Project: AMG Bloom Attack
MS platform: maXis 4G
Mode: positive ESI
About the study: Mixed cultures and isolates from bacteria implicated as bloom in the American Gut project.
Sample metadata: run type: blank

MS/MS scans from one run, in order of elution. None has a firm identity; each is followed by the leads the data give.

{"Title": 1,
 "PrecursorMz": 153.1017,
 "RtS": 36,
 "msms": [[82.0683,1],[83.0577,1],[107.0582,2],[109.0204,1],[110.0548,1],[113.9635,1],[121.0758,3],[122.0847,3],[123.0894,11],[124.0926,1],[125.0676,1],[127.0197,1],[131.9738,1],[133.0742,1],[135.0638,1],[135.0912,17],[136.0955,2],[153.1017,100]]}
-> Likely formula C8H12N2O ([M+H]+, ion C8H13N2O+). This scan alone may not settle the call.
Fragment ions: 121.0758 = C7H9N2+ (CH4O lost); 135.0912 = C8H11N2+ (H2O lost); 153.1017 = C8H13N2O+ precursor
Possible structures for C8H12N2O [M+H]+ (probability): 4% CCc1cncc(CCO)n1 (in silico); 3% Cc1cnc(CCO)c(C)n1 (in silico); 3% CCc1cnc(CCO)cn1 (in silico); 90% something else

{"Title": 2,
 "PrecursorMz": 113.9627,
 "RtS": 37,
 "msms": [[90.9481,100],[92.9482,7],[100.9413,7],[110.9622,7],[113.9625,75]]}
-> Likely inorganic or metal-containing ion. This scan alone may not settle the call.

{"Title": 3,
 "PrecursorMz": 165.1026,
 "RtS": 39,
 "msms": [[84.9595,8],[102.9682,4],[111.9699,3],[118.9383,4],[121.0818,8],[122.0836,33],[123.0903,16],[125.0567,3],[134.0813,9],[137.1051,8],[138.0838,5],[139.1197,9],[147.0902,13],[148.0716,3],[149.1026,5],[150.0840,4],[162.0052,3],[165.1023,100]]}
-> Likely formula C9H12N2O ([M+H]+, ion C9H13N2O+).

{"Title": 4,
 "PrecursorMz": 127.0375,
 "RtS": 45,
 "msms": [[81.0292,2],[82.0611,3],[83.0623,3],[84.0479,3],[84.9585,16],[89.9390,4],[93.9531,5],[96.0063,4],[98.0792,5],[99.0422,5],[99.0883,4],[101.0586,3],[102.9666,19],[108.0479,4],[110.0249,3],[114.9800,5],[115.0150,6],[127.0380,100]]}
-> Likely inorganic or metal-containing ion. This scan alone may not settle the call.

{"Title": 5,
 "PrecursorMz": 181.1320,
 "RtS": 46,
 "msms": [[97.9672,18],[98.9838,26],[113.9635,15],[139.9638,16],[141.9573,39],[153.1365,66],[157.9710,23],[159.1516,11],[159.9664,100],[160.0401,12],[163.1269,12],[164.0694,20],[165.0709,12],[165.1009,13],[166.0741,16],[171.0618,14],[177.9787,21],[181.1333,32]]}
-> Mass differences fit CO to 153.1365. No confident formula. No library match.

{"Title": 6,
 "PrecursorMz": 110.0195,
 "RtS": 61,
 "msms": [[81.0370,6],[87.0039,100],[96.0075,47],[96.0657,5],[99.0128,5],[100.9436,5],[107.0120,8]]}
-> Probably not a sample metabolite as such: magnesium adduct ion, MgC2H4N3O+. This scan alone may not settle the call.

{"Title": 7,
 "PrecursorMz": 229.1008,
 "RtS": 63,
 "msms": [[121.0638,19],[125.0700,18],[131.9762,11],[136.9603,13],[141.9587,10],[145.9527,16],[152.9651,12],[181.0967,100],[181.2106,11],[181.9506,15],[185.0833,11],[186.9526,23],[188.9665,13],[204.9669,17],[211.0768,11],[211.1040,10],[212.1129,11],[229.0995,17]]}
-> The ion is C10H17N2O2S+. This scan alone may not settle the call. Much of the strong signal is not assigned to this ion.

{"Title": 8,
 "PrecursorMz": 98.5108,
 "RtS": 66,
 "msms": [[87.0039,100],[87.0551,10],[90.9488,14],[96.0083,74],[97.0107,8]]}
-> No confident formula. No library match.
